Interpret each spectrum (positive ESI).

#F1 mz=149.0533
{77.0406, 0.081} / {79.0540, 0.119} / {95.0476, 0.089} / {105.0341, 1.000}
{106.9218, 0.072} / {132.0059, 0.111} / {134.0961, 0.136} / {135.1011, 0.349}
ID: Not annotated. It comes off at 4.6 min.

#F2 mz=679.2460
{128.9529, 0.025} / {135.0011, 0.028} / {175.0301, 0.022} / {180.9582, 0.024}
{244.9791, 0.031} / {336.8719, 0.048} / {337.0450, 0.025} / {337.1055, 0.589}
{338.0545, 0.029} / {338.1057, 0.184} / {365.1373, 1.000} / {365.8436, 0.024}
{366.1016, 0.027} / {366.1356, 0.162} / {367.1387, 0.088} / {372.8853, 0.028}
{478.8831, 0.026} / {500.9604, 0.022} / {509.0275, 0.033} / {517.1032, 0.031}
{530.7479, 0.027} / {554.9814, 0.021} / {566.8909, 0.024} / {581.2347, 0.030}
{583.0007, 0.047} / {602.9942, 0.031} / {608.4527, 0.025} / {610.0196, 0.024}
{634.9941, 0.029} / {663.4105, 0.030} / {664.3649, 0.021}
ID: Best ion formula, uncertain: C35H35N8O5S+. This scan alone may not settle the call. (p = 0.65). It comes off at 4.9 min.
Assigned peaks: 367.1387 C19H19N4O4+
Candidates for C35H34N8O5S [M+H]+, with the chance of each: [C-]#[N+]C(=Cc1cc2c(s1)-c1ccc(N(C)CCOC(=O)NCc3ccc(COc4nc(N)nc5nc[nH]c45)cc3)cc1C2(C)C)C(=O)OC 0.14 | COC(=O)C(C#N)=Cc1cc2c(s1)-c1ccc(N(C)CCOC(=O)NCc3ccc(COc4nc(N)nc5nc[nH]c45)cc3)cc1C2(C)C 0.07 | not listed 0.79

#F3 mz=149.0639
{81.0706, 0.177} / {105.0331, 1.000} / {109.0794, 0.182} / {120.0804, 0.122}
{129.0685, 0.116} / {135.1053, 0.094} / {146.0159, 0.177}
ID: Unassigned. It comes off at 4.6 min.

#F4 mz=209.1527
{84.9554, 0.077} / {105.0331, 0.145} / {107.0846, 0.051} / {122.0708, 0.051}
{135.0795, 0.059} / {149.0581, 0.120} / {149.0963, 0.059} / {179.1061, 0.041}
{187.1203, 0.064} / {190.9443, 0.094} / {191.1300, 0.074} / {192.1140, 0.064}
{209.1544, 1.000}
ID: Best ion formula, uncertain: C13H21O2+. This scan alone may not settle the call. It comes off at 4.6 min.

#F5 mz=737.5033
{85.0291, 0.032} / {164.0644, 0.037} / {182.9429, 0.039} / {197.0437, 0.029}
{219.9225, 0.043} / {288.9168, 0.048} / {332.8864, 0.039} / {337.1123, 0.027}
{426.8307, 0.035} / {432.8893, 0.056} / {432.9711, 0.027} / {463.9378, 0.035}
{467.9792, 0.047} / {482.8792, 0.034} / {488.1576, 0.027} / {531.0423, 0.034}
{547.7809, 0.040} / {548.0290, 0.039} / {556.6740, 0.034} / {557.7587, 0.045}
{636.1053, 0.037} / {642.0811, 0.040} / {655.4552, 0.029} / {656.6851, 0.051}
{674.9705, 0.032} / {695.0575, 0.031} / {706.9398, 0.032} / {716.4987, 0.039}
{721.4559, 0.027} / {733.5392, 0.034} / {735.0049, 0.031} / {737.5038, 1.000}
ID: The ion is C36H74NaO13+. This ion alone may not settle the call. It comes off at 5.5 min.

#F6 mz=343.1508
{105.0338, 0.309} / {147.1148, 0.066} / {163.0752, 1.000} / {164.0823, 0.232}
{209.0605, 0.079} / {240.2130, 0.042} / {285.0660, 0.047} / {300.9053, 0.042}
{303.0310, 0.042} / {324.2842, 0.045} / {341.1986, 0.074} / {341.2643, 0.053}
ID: Ranked ion formulas (unconfirmed): C15H23N2O7+, score 0.08. It comes off at 5.4 min.

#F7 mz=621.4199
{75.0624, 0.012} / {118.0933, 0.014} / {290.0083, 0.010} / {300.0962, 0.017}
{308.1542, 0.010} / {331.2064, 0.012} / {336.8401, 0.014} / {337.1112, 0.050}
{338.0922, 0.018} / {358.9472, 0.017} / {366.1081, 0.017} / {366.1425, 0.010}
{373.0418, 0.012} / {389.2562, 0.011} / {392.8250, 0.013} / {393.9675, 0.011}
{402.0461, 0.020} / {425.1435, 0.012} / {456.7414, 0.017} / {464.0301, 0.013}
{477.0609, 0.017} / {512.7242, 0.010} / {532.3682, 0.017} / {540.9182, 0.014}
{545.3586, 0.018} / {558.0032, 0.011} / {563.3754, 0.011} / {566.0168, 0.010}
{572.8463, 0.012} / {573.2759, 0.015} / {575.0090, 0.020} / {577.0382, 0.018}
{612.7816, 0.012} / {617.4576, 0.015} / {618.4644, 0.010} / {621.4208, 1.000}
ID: Best ion formula, uncertain: C30H62NaO11+. This ion alone may not settle the call. It comes off at 4.9 min.

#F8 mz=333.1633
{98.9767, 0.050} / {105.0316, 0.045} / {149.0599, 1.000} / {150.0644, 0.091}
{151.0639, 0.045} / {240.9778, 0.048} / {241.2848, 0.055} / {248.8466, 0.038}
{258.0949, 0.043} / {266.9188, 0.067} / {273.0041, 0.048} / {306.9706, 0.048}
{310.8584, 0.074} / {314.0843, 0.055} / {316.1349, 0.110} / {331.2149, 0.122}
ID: Ranked ion formulas (unconfirmed): C18H25N2O2S+, score 0.51. If right, neutral C18H24N2O2S, [M+H]+. Assuming C18H25N2O2S+: assigned ions: 316.1349 C18H22NO2S+, 258.0949 C15H16NOS+, 149.0599 C9H9O2+. It comes off at 4.7 min.

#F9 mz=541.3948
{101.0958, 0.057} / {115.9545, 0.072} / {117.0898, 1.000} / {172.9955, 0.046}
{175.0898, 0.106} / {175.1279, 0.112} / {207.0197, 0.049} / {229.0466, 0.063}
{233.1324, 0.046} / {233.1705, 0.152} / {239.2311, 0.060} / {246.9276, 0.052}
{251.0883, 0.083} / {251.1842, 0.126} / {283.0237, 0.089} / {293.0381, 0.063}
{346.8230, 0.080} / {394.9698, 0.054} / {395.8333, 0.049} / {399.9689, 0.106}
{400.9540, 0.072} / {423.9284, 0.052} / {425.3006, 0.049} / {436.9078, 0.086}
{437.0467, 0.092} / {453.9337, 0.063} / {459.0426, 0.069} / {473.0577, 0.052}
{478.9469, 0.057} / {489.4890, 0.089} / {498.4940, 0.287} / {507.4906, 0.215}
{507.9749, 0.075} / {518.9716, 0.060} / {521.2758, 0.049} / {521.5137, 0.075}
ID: The ion is C27H57O10+. It comes off at 4.6 min.

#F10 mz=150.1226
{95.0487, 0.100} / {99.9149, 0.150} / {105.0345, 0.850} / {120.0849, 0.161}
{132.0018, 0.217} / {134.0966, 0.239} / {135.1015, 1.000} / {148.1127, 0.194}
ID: Not annotated. It comes off at 4.7 min.

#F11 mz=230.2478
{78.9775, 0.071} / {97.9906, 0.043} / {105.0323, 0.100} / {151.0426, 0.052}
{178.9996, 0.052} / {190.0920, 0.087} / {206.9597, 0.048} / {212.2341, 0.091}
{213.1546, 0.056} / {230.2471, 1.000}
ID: Best ion formula, uncertain: C14H32NO+. It comes off at 4.6 min.

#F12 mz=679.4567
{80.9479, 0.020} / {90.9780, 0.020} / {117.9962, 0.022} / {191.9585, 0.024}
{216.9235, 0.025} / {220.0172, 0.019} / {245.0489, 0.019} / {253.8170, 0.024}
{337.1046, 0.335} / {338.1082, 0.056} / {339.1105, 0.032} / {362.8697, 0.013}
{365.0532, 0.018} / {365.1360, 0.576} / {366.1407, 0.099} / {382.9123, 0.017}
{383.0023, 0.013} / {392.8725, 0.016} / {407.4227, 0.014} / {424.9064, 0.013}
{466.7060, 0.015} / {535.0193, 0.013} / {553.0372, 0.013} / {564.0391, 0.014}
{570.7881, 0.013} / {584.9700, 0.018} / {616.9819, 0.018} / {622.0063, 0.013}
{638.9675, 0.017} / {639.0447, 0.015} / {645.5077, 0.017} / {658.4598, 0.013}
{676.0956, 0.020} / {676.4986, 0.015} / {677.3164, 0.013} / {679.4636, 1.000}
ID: Best ion formula, uncertain: C33H68NaO12+. This ion alone may not settle the call. It comes off at 5.2 min.

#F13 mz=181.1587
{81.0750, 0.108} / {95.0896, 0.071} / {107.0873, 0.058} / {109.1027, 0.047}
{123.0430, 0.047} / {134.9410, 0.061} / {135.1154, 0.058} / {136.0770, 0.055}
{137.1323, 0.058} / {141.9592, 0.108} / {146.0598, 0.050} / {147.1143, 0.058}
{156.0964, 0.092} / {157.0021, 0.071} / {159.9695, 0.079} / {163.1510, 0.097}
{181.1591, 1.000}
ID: Best ion formula, uncertain: C12H21O+. It comes off at 5.2 min.

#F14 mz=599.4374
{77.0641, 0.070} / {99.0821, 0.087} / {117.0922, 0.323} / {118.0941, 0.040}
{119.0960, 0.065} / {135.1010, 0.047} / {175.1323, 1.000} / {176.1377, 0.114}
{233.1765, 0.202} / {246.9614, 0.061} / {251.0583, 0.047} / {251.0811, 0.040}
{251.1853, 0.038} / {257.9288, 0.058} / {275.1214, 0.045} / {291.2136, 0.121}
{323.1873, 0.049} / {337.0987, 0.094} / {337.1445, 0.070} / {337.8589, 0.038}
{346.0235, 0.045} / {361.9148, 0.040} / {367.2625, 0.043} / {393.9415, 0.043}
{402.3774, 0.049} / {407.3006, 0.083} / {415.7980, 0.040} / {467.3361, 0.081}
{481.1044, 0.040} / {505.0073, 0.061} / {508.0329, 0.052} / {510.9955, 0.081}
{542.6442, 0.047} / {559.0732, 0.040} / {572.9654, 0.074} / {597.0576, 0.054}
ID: Tentatively PPG (10), CC(O)COC(C)COC(C)COC(C)COC(C)COC(C)COC(C)COC(C)COC(C)COC(C)CO (C30H62O11, [M+H]+). Likely class: Organooxygen compounds. (p = 0.57). It comes off at 4.9 min.
Assigned peaks: 135.1010 C6H15O3+ | 175.1323 C9H19O3+ | 407.3006 C21H43O7+ | 467.3361 C27H47O6+
Candidates for C30H62O11 [M+H]+, with the chance of each: PPG (10), CC(O)COC(C)COC(C)COC(C)COC(C)COC(C)COC(C)COC(C)COC(C)COC(C)CO 0.57 | CC(O)COC(C)COC(C)COC(C)COC(C)COCC(C)OCC(C)OCC(C)OCC(C)OCC(C)O 0.17 | not listed 0.26

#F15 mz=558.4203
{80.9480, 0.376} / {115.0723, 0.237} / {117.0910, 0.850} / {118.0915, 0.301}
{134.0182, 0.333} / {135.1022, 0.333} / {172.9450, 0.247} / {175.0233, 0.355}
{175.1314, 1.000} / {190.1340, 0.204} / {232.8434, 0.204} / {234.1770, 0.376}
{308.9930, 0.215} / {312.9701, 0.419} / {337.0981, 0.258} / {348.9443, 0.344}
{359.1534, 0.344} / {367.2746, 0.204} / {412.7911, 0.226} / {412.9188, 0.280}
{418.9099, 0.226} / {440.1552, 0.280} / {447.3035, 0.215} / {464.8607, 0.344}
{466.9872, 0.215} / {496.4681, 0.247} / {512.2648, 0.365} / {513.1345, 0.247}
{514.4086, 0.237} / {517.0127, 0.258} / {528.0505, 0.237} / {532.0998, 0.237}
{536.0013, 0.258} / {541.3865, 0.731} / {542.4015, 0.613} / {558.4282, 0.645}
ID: Low-mass fragments fit 135.1022 C6H15O3+, 117.0910 C6H13O2+. It comes off at 4.6 min.

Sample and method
Mass spectrometer: maXis
Sample metadata: run type: blank
Data set: Danone fermentation study
Repository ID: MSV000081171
